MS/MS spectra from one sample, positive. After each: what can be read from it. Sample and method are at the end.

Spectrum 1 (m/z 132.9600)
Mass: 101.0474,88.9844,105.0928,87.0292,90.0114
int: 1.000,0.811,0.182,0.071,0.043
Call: Likely inorganic or metal-containing ion. A better scan would help confirm this. Estimated probability 0.78. It comes off at 11.7 min.

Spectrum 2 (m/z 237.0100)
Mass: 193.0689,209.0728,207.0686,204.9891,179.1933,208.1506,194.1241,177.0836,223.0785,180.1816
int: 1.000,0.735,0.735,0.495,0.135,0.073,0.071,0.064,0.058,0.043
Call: Likely inorganic or metal-containing ion. A better scan would help confirm this. Estimated probability 0.63. It comes off at 12.0 min.

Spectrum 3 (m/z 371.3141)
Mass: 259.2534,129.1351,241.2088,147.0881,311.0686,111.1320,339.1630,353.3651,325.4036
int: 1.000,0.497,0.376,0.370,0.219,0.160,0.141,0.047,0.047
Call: Ion formula probably C22H43O4+. A better scan would help confirm this. Some main peaks are unassigned, so the spectrum may be mixed. It comes off at 11.6 min.

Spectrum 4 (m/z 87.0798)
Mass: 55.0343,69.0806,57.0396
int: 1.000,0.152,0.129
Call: Ion formula probably C5H11O+. A better scan would help confirm this. Some main peaks are unassigned, so the spectrum may be mixed. It comes off at 12.0 min.

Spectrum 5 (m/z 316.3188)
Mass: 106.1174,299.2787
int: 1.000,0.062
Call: Ion formula probably C19H42NO2+. A better scan would help confirm this. Some main peaks are unassigned, so the spectrum may be mixed. It comes off at 11.2 min.

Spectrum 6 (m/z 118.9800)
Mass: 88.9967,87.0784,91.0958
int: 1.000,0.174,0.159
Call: Likely inorganic or metal-containing ion. A better scan would help confirm this. Estimated probability 0.78. It comes off at 13.2 min.

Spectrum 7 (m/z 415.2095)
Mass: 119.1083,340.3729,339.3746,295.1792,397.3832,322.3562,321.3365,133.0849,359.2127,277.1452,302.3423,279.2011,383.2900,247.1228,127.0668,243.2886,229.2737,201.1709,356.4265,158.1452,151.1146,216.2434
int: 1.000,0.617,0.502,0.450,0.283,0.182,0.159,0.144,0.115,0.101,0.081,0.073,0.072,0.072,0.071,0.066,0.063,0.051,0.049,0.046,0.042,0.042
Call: Ion formula probably C24H31O6+. A better scan would help confirm this. Some main peaks are unassigned, so the spectrum may be mixed. It comes off at 11.6 min.

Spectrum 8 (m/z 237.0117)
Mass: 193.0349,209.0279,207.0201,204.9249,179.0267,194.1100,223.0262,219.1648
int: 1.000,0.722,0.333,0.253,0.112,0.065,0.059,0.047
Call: Likely inorganic or metal-containing ion. A better scan would help confirm this. Estimated probability 0.78. It comes off at 12.6 min.

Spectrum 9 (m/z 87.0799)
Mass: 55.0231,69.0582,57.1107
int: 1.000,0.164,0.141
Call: The ion is C5H11O+. A better scan would help confirm this. Some main peaks are unassigned, so the spectrum may be mixed. It comes off at 11.9 min.

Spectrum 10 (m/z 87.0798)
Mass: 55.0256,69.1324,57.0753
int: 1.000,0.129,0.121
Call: Ion formula probably C5H11O+. A better scan would help confirm this. Some main peaks are unassigned, so the spectrum may be mixed. It comes off at 12.2 min.

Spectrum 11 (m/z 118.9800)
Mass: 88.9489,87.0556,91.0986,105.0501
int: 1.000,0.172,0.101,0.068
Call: Likely inorganic or metal-containing ion. A better scan would help confirm this. Estimated probability 0.78. It comes off at 12.7 min.

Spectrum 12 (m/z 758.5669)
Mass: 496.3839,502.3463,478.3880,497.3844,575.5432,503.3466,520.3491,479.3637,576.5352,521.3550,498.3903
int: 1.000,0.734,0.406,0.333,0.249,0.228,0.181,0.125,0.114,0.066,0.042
annotation: -,C23H53NO8P+,C29H52NO4+,-,C38H71O3+,C27H52O6P+,-,C29H52O3P+,C37H70NO3+,-,-
Call: Ion formula probably C42H81NO8P+. A better scan would help confirm this. Estimated probability 0.71. It comes off at 13.1 min.

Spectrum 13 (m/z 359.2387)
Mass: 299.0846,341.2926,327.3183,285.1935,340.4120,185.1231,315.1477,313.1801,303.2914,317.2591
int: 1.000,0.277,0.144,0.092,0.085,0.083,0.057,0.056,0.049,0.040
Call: Likely siloxane background ion. A better scan would help confirm this. Estimated probability 0.93. It comes off at 11.8 min.

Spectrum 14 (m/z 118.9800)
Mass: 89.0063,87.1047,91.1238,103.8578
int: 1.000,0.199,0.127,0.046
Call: Likely inorganic or metal-containing ion. A better scan would help confirm this. Estimated probability 0.78. It comes off at 11.9 min.

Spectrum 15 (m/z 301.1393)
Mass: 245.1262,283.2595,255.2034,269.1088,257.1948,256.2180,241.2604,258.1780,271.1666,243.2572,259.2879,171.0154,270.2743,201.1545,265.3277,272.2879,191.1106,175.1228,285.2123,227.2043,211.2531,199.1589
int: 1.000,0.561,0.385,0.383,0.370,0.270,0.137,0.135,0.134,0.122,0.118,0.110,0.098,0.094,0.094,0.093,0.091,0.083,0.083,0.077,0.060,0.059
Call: Ion formula probably C16H22NaO4+. Another ion of the same compound would help confirm this. Some main peaks are unassigned, so the spectrum may be mixed. It comes off at 12.0 min.

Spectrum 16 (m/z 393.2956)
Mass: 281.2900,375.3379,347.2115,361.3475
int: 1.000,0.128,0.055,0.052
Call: Ion formula probably C22H42NaO4+. Another ion of the same compound would help confirm this. Some main peaks are unassigned, so the spectrum may be mixed. It comes off at 11.8 min.

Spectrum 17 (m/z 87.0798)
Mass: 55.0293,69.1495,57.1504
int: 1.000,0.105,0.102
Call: Ion formula probably C5H11O+. A better scan would help confirm this. Some main peaks are unassigned, so the spectrum may be mixed. It comes off at 13.1 min.

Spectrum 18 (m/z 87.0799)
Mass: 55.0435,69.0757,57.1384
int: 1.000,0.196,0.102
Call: The ion is C5H11O+. A better scan would help confirm this. Some main peaks are unassigned, so the spectrum may be mixed. It comes off at 11.8 min.

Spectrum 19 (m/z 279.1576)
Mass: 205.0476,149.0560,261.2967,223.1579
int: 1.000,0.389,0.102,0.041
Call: Ion formula probably C16H23O4+. A better scan would help confirm this. Some main peaks are unassigned, so the spectrum may be mixed. It comes off at 11.8 min.

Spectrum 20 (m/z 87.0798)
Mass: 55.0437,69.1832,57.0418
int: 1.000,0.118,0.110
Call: The ion is C5H11O+. A better scan would help confirm this. Some main peaks are unassigned, so the spectrum may be mixed. It comes off at 12.1 min.

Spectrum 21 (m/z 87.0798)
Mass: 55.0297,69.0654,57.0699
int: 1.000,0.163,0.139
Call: The ion is C5H11O+. A better scan would help confirm this. Some main peaks are unassigned, so the spectrum may be mixed. It comes off at 12.1 min.

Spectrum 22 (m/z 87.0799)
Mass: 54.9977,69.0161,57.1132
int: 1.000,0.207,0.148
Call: Ion formula probably C5H11O+. A better scan would help confirm this. Some main peaks are unassigned, so the spectrum may be mixed. It comes off at 11.9 min.

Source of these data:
Organism: Homo sapiens
MS platform: LTQ Orbitrap Velos (Thermo Scientific)
Material: maternal plasma
Dataset: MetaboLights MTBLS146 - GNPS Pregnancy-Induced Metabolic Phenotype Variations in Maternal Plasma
